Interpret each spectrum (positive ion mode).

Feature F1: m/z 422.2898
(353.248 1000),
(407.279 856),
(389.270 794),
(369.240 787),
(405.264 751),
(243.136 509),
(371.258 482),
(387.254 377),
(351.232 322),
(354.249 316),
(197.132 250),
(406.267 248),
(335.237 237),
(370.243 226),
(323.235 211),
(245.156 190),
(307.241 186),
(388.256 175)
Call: The ion is C24H40NO5+. A better scan would help confirm this. Eluted at 4.4 min.

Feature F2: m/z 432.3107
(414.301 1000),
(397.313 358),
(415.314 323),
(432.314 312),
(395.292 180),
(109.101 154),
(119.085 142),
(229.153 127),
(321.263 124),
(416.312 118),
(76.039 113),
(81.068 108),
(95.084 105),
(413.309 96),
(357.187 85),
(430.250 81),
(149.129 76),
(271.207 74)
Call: The ion is C26H42NO4+. Eluted at 4.5 min.

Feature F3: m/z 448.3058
(448.306 1000) "C26H42NO5+ (precursor)",
(355.263 295) "C24H35O2+ (C2H7NO3 lost)",
(309.257 269) "C23H33+",
(430.295 240) "C26H40NO4+ (H2O lost)",
(446.291 165),
(145.101 143) "C11H13+",
(373.274 140),
(337.251 98) "C24H33O+",
(325.250 92) "C23H33O+",
(310.259 76),
(371.254 63),
(431.298 61),
(229.162 51),
(131.086 51) "C10H11+",
(133.062 51),
(335.237 49) "C24H31O+",
(412.286 48),
(215.181 47)
Call: Likely formula C26H41NO5 ([M+H]+, ion C26H42NO5+). A better scan would help confirm this. Eluted at 4.5 min.
Chance of each structure for C26H41NO5 [M+H]+: 7-oxo-glycolithocholate, CC(CCC(=O)NCC(=O)O)C1CCC2C3C(=O)CC4CC(O)CCC4(C)C3CCC12C, p=12% | CC(CCC(=O)NCC(=O)O)C1CCC2C3CCC4CC(O)CCC4(C)C3CC(=O)C12C (in silico), p=7% | other, p=81%

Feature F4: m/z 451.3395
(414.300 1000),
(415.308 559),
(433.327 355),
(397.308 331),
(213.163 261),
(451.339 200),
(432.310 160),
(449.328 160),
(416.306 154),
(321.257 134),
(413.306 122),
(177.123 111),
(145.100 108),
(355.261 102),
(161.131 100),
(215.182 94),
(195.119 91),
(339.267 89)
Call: Tentative composition C27H47O5+. A better scan would help confirm this. Eluted at 4.4 min.

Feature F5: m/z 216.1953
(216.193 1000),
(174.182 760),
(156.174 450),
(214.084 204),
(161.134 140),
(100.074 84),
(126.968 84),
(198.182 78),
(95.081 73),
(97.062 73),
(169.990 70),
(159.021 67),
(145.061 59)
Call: The ion is C12H26NO2+. A better scan would help confirm this. Eluted at 4.5 min.

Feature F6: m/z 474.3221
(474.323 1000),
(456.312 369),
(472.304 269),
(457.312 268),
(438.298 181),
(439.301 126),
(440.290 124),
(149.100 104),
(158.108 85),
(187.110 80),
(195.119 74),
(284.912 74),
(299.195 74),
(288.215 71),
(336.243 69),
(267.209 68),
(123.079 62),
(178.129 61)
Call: Precursor loses 2 H2O to 438.298. Eluted at 4.5 min.

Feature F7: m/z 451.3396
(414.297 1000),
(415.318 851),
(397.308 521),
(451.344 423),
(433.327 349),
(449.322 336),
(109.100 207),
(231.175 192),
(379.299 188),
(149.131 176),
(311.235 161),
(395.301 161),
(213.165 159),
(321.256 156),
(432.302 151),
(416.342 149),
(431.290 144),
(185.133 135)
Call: Tentative composition C27H47O5+. Eluted at 4.5 min.

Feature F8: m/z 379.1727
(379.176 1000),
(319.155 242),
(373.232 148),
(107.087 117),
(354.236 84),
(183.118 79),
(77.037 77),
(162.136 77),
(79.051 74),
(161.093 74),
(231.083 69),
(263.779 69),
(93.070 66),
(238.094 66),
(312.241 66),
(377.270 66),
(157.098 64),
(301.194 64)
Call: Fragments with one fitting formula: 93.070 C7H9+, 77.037 C6H5+. Eluted at 4.5 min.

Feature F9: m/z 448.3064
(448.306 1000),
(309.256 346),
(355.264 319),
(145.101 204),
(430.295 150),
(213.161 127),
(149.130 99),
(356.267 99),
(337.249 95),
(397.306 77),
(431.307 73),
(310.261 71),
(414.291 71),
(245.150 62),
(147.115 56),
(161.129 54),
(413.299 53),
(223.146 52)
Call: The ion is C26H42NO5+. A better scan would help confirm this. Eluted at 4.5 min.

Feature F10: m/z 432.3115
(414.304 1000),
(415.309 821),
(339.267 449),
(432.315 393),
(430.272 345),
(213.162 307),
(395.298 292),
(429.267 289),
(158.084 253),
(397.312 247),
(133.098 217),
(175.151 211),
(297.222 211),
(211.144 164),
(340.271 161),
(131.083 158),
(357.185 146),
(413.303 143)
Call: The ion is C26H42NO4+. Eluted at 4.4 min.

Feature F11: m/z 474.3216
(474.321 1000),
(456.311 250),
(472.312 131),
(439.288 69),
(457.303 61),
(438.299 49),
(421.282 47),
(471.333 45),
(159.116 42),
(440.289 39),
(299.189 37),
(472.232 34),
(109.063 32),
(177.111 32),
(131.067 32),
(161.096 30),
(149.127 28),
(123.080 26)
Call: Precursor loses 2 H2O to 438.299. Fragments with one fitting formula: 159.116 C12H15+, 149.127 C6H17N2O2+. Eluted at 4.5 min.

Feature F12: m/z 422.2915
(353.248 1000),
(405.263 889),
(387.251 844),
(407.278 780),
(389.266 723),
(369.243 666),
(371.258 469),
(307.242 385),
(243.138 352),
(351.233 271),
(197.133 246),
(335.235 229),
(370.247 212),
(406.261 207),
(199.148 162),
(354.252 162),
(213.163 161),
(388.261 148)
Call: Likely formula C24H36O5 ([M+NH4]+, ion C24H40NO5+). Eluted at 4.4 min.

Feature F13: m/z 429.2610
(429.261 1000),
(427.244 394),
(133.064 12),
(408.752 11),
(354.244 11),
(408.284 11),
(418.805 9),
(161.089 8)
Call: Tentative composition C24H38NaO5+. Eluted at 4.4 min.

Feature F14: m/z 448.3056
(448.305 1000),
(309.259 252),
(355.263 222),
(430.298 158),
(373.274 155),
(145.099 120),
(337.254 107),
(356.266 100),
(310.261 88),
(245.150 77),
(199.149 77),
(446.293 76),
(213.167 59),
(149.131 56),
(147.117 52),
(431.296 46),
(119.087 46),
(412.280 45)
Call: The ion is C26H42NO5+. A better scan would help confirm this. Eluted at 4.5 min.

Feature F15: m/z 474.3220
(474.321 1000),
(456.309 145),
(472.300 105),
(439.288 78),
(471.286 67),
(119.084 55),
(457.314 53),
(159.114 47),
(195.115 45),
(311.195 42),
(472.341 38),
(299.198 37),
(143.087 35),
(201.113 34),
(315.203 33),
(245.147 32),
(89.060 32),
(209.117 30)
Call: Tentative composition C28H44NO5+. Eluted at 4.5 min.

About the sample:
Organism: Homo sapiens
Mass spectrometer: maXis impact HD
This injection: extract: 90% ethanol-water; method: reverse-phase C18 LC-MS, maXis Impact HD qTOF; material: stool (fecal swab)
Project: American Gut Phase 1 - Metabolomics
